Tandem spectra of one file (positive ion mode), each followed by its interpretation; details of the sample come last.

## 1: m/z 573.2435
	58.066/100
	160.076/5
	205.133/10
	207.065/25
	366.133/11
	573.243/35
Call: Likely formula C29H36N2O10 ([M+H]+, ion C29H37N2O10+). Likely class: Organooxygen compounds. It comes off at 4.0 min.
Peak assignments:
  58.066 = C3H8N+
  160.076 = C10H10NO+
  205.133 = C12H17N2O+
  207.065 = C11H11O4+
  366.133 = C21H20NO5+
  573.243 = precursor
Possible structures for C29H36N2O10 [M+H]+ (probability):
  COc1cc(C=CC(=O)OCC2OC(Oc3ccc4[nH]cc(CCN(C)C)c4c3)C(O)C(O)C2O)cc(OC)c1O (in silico), p=9%
  COc1cc(C=CC(=O)Oc2cccc3[nH]cc(CCN(C)C)c23)cc(OC)c1OC1OC(CO)C(O)C(O)C1O (in silico), p=6%
  other, p=85%

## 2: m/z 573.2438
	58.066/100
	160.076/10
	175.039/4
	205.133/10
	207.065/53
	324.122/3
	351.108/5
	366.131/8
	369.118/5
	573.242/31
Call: Likely formula C29H36N2O10 ([M+H]+, ion C29H37N2O10+). It comes off at 3.9 min.
Peak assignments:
  58.066 = C3H8N+
  160.076 = C10H10NO+
  205.133 = C12H17N2O+
  207.065 = C11H11O4+
  351.108 = C17H19O8+
  369.118 = C17H21O9+
  573.242 = precursor
Possible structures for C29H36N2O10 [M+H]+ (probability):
  COc1cc(C=CC(=O)OCC2OC(Oc3ccc4[nH]cc(CCN(C)C)c4c3)C(O)C(O)C2O)cc(OC)c1O (in silico), p=9%
  COc1cc(C=CC(=O)Oc2cccc3[nH]cc(CCN(C)C)c23)cc(OC)c1OC1OC(CO)C(O)C(O)C1O (in silico), p=6%
  other, p=85%

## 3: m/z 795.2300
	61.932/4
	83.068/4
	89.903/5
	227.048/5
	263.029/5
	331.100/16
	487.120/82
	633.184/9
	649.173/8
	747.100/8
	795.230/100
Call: [M+Na]+ of C34H44O20; a weak lead is COc1cc(C2CC(=O)c3c(O)cc(OC4OC(CO)C(O)C(O)C4O)cc3O2)ccc1OC1OC(COC2OC(C)C(O)C(O)C2O)C(O)C(O)C1O or something close to it. Likely class: Flavonoids. It comes off at 4.0 min.
Peak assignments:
  331.100 = C12H20NaO9+
  487.120 = C22H24NaO11+
  649.173 = C28H34NaO16+ loss of C6H10O4
  795.230 = precursor
Possible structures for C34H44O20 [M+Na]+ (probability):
  COc1cc(C2Oc3cc(O)cc(OC4OC(CO)C(O)C(O)C4O)c3C=C2OC2OC(COC3OC(C)C(O)C(O)C3O)C(O)C(O)C2O)ccc1O, p=8%
  COc1cc(C2CC(=O)c3c(O)cc(OC4OC(CO)C(O)C(O)C4O)cc3O2)ccc1OC1OC(COC2OC(C)C(O)C(O)C2O)C(O)C(O)C1O, p=4%
  other, p=88%

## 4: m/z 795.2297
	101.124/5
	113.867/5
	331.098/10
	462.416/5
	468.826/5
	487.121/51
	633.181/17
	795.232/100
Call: [M+Na]+ of C34H44O20; a weak lead is COc1cc(C2CC(=O)c3c(O)cc(OC4OC(CO)C(O)C(O)C4O)cc3O2)ccc1OC1OC(COC2OC(C)C(O)C(O)C2O)C(O)C(O)C1O or something close to it. It comes off at 3.9 min.
Peak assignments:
  331.098 = C12H20NaO9+
  487.121 = C22H24NaO11+
  633.181 = C30H33O15+ loss of C4H11NaO5
  795.232 = precursor
Possible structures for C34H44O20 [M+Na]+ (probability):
  COc1cc(C2Oc3cc(O)cc(OC4OC(CO)C(O)C(O)C4O)c3C=C2OC2OC(COC3OC(C)C(O)C(O)C3O)C(O)C(O)C2O)ccc1O, p=8%
  COc1cc(C2CC(=O)c3c(O)cc(OC4OC(CO)C(O)C(O)C4O)cc3O2)ccc1OC1OC(COC2OC(C)C(O)C(O)C2O)C(O)C(O)C1O, p=4%
  other, p=88%

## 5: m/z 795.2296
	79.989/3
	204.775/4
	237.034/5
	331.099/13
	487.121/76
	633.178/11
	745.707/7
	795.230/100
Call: [M+Na]+ of C34H44O20; a weak lead is COc1cc(C2CC(=O)c3c(O)cc(OC4OC(CO)C(O)C(O)C4O)cc3O2)ccc1OC1OC(COC2OC(C)C(O)C(O)C2O)C(O)C(O)C1O or something close to it. It comes off at 4.0 min.
Peak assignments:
  331.099 = C12H20NaO9+
  487.121 = C22H24NaO11+
  633.178 = C28H34NaO15+ loss of C6H10O5
  795.230 = precursor
Possible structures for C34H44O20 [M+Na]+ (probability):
  COc1cc(C2Oc3cc(O)cc(OC4OC(CO)C(O)C(O)C4O)c3C=C2OC2OC(COC3OC(C)C(O)C(O)C3O)C(O)C(O)C2O)ccc1O, p=8%
  COc1cc(C2CC(=O)c3c(O)cc(OC4OC(CO)C(O)C(O)C4O)cc3O2)ccc1OC1OC(COC2OC(C)C(O)C(O)C2O)C(O)C(O)C1O, p=4%
  other, p=88%

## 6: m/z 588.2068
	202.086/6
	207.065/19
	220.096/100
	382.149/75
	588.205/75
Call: Ion formula probably C29H34NO12+. Another ion of the same compound would help confirm this. It comes off at 3.9 min.
Peak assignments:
  202.086 = C12H12NO2+
  207.065 = C11H11O4+
  220.096 = C12H14NO3+
  382.149 = C18H24NO8+
  588.205 = precursor

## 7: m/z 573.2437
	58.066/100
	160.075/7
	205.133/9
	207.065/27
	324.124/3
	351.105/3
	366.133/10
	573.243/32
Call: Likely formula C29H36N2O10 ([M+H]+, ion C29H37N2O10+). Likely class: Organooxygen compounds. It comes off at 4.0 min.
Peak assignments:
  58.066 = C3H8N+
  160.075 = C10H10NO+
  205.133 = C12H17N2O+
  207.065 = C11H11O4+
  366.133 = C21H20NO5+
  573.243 = precursor
Possible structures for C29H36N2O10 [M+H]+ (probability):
  COc1cc(C=CC(=O)OCC2OC(Oc3ccc4[nH]cc(CCN(C)C)c4c3)C(O)C(O)C2O)cc(OC)c1O (in silico), p=9%
  COc1cc(C=CC(=O)Oc2cccc3[nH]cc(CCN(C)C)c23)cc(OC)c1OC1OC(CO)C(O)C(O)C1O (in silico), p=6%
  other, p=85%

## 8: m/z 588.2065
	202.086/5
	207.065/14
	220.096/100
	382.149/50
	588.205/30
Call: Tentative formulas, best first: C29H34NO12+, score 0.77. If C29H34NO12+: peaks explained: 382.149 C18H24NO8+, 220.096 C12H14NO3+, 207.065 C11H11O4+, 202.086 C12H12NO2+. It comes off at 4.0 min.

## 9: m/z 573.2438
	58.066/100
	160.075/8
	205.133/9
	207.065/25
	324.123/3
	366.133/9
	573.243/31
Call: Likely formula C29H36N2O10 ([M+H]+, ion C29H37N2O10+). Likely class: Organooxygen compounds. It comes off at 4.0 min.
Peak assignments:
  58.066 = C3H8N+
  160.075 = C10H10NO+
  205.133 = C12H17N2O+
  207.065 = C11H11O4+
  366.133 = C21H20NO5+
  573.243 = precursor
Possible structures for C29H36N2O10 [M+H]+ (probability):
  COc1cc(C=CC(=O)OCC2OC(Oc3ccc4[nH]cc(CCN(C)C)c4c3)C(O)C(O)C2O)cc(OC)c1O (in silico), p=9%
  COc1cc(C=CC(=O)Oc2cccc3[nH]cc(CCN(C)C)c23)cc(OC)c1OC1OC(CO)C(O)C(O)C1O (in silico), p=6%
  other, p=85%

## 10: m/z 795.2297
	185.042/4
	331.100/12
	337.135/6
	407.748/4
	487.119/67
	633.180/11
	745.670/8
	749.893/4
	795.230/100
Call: [M+Na]+ of C34H44O20; a weak lead is COc1cc(C2CC(=O)c3c(O)cc(OC4OC(CO)C(O)C(O)C4O)cc3O2)ccc1OC1OC(COC2OC(C)C(O)C(O)C2O)C(O)C(O)C1O or something close to it. Likely class: Flavonoids. It comes off at 4.0 min.
Peak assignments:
  185.042 = C6H10NaO5+
  331.100 = C12H20NaO9+
  487.119 = C22H24NaO11+
  795.230 = precursor
Possible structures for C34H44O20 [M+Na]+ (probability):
  COc1cc(C2Oc3cc(O)cc(OC4OC(CO)C(O)C(O)C4O)c3C=C2OC2OC(COC3OC(C)C(O)C(O)C3O)C(O)C(O)C2O)ccc1O, p=8%
  COc1cc(C2CC(=O)c3c(O)cc(OC4OC(CO)C(O)C(O)C4O)cc3O2)ccc1OC1OC(COC2OC(C)C(O)C(O)C2O)C(O)C(O)C1O, p=4%
  other, p=88%

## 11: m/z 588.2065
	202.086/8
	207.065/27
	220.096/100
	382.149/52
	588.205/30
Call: Tentative formulas, best first: C29H34NO12+, score 0.79. If C29H34NO12+: fragment formulas: 382.149 C18H24NO8+, 220.096 C12H14NO3+, 207.065 C11H11O4+, 202.086 C12H12NO2+. It comes off at 4.0 min.

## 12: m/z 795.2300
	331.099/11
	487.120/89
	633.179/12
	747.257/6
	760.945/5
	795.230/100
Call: [M+Na]+ of C34H44O20; a weak lead is COc1cc(C2CC(=O)c3c(O)cc(OC4OC(CO)C(O)C(O)C4O)cc3O2)ccc1OC1OC(COC2OC(C)C(O)C(O)C2O)C(O)C(O)C1O or something close to it. Likely class: Flavonoids. It comes off at 4.0 min.
Peak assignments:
  331.099 = C12H20NaO9+
  487.120 = C22H24NaO11+
  633.179 = C28H34NaO15+ loss of C6H10O5
  795.230 = precursor
Possible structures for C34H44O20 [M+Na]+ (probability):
  COc1cc(C2Oc3cc(O)cc(OC4OC(CO)C(O)C(O)C4O)c3C=C2OC2OC(COC3OC(C)C(O)C(O)C3O)C(O)C(O)C2O)ccc1O, p=8%
  COc1cc(C2CC(=O)c3c(O)cc(OC4OC(CO)C(O)C(O)C4O)cc3O2)ccc1OC1OC(COC2OC(C)C(O)C(O)C2O)C(O)C(O)C1O, p=4%
  other, p=88%

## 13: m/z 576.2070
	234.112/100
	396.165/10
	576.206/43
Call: Likely formula C26H35NO12 ([M+Na]+, ion C26H35NNaO12+). Another ion of the same compound would help confirm this. It comes off at 3.9 min.
Peak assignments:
  234.112 = C13H16NO3+
  396.165 = C19H26NO8+ loss of C7H9NaO4
  576.206 = precursor

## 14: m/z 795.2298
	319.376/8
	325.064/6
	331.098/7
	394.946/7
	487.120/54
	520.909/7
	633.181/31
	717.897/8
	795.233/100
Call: [M+Na]+ of C34H44O20; a weak lead is COc1cc(C2CC(=O)c3c(O)cc(OC4OC(CO)C(O)C(O)C4O)cc3O2)ccc1OC1OC(COC2OC(C)C(O)C(O)C2O)C(O)C(O)C1O or something close to it. It comes off at 3.9 min.
Peak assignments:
  487.120 = C22H24NaO11+
  795.233 = precursor
Possible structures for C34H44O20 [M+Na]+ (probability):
  COc1cc(C2Oc3cc(O)cc(OC4OC(CO)C(O)C(O)C4O)c3C=C2OC2OC(COC3OC(C)C(O)C(O)C3O)C(O)C(O)C2O)ccc1O, p=8%
  COc1cc(C2CC(=O)c3c(O)cc(OC4OC(CO)C(O)C(O)C4O)cc3O2)ccc1OC1OC(COC2OC(C)C(O)C(O)C2O)C(O)C(O)C1O, p=4%
  other, p=88%

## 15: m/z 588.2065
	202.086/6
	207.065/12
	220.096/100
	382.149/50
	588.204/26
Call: Ion formula probably C29H34NO12+. Another ion of the same compound would help confirm this. It comes off at 4.0 min.
Peak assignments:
  202.086 = C12H12NO2+
  207.065 = C11H11O4+
  220.096 = C12H14NO3+
  382.149 = C18H24NO8+
  588.204 = precursor

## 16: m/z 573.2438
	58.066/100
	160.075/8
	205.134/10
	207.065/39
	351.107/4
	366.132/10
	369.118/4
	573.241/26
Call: Likely formula C29H36N2O10 ([M+H]+, ion C29H37N2O10+). Likely class: Organooxygen compounds. It comes off at 3.9 min.
Peak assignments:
  58.066 = C3H8N+
  160.075 = C10H10NO+
  205.134 = C12H17N2O+
  207.065 = C11H11O4+
  366.132 = C21H20NO5+
  573.241 = precursor
Possible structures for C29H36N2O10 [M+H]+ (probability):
  COc1cc(C=CC(=O)OCC2OC(Oc3ccc4[nH]cc(CCN(C)C)c4c3)C(O)C(O)C2O)cc(OC)c1O (in silico), p=9%
  COc1cc(C=CC(=O)Oc2cccc3[nH]cc(CCN(C)C)c23)cc(OC)c1OC1OC(CO)C(O)C(O)C1O (in silico), p=6%
  other, p=85%

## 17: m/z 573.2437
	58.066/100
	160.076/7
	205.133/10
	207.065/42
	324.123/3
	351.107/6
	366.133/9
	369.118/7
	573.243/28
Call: Likely formula C29H36N2O10 ([M+H]+, ion C29H37N2O10+). Likely class: Organooxygen compounds. It comes off at 3.9 min.
Peak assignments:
  58.066 = C3H8N+
  160.076 = C10H10NO+
  205.133 = C12H17N2O+
  207.065 = C11H11O4+
  351.107 = C17H19O8+
  366.133 = C21H20NO5+
  369.118 = C17H21O9+
  573.243 = precursor
Possible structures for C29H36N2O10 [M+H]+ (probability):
  COc1cc(C=CC(=O)OCC2OC(Oc3ccc4[nH]cc(CCN(C)C)c4c3)C(O)C(O)C2O)cc(OC)c1O (in silico), p=9%
  COc1cc(C=CC(=O)Oc2cccc3[nH]cc(CCN(C)C)c23)cc(OC)c1OC1OC(CO)C(O)C(O)C1O (in silico), p=6%
  other, p=85%

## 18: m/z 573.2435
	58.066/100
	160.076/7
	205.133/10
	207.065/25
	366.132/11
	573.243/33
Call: Likely formula C29H36N2O10 ([M+H]+, ion C29H37N2O10+). Likely class: Organooxygen compounds. It comes off at 4.0 min.
Peak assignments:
  58.066 = C3H8N+
  160.076 = C10H10NO+
  205.133 = C12H17N2O+
  207.065 = C11H11O4+
  366.132 = C21H20NO5+
  573.243 = precursor
Possible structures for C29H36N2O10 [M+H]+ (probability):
  COc1cc(C=CC(=O)OCC2OC(Oc3ccc4[nH]cc(CCN(C)C)c4c3)C(O)C(O)C2O)cc(OC)c1O (in silico), p=9%
  COc1cc(C=CC(=O)Oc2cccc3[nH]cc(CCN(C)C)c23)cc(OC)c1OC1OC(CO)C(O)C(O)C1O (in silico), p=6%
  other, p=85%

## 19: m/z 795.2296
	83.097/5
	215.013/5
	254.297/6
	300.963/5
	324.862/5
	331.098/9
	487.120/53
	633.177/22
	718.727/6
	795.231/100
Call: [M+Na]+ of C34H44O20; a weak lead is COc1cc(C2CC(=O)c3c(O)cc(OC4OC(CO)C(O)C(O)C4O)cc3O2)ccc1OC1OC(COC2OC(C)C(O)C(O)C2O)C(O)C(O)C1O or something close to it. Likely class: Flavonoids. It comes off at 3.9 min.
Peak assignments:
  487.120 = C22H24NaO11+
  633.177 = C28H34NaO15+ loss of C6H10O5
  795.231 = precursor
Possible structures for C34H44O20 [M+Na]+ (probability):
  COc1cc(C2Oc3cc(O)cc(OC4OC(CO)C(O)C(O)C4O)c3C=C2OC2OC(COC3OC(C)C(O)C(O)C3O)C(O)C(O)C2O)ccc1O, p=8%
  COc1cc(C2CC(=O)c3c(O)cc(OC4OC(CO)C(O)C(O)C4O)cc3O2)ccc1OC1OC(COC2OC(C)C(O)C(O)C2O)C(O)C(O)C1O, p=4%
  other, p=88%

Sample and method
Organism or sample type: Citrus hystrix
Mass spectrometer: Orbitrap Fusion
Sample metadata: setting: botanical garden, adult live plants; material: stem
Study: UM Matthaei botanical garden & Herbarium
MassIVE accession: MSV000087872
